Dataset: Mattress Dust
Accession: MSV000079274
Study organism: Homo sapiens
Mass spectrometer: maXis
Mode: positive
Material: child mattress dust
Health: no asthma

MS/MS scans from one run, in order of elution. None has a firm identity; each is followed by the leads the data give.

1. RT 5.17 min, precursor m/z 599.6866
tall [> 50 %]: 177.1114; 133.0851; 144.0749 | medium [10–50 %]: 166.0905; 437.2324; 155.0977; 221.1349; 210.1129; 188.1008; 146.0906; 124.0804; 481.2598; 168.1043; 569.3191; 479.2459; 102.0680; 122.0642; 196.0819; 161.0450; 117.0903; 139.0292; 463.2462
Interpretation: Low-mass fragments fit 146.0906 C5H12N3O2+. No confident formula. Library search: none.

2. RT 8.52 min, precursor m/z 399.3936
tall [> 50 %]: 310.3086 [C20H40NO+ (C4H11NO lost)] | medium [10–50 %]: 311.3145; 309.2771 | short [≤ 10 %]: 312.3181
Interpretation: [M]+ of C24H51N2O2; a weak lead is CCCCCCCCCCCCCCCCC(=O)NCCC[N+](C)(C)CCO or something close to it. Class: Fatty Acyls.
Possible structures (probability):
12% 2-hydroxyethyl-dimethyl-[2-(octadecanoylamino)ethyl]azanium, CCCCCCCCCCCCCCCCCC(=O)NCC[N+](C)(C)CCO as [M]+
11% CCCCCCCCCCCCCCCCC(=O)NCCC[N+](C)(C)CCO as [M]+
3% N-[2-[ethyl(2-hydroxyethyl)amino]ethyl]octadecanamide, CCCCCCCCCCCCCCCCCC(=O)NCCN(CC)CCO as [M+H]+
74% none of these

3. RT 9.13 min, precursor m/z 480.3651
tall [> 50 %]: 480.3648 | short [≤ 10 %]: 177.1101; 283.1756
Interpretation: Best ion formula, uncertain: C26H51NNaO5+. This ion alone may not settle the call.
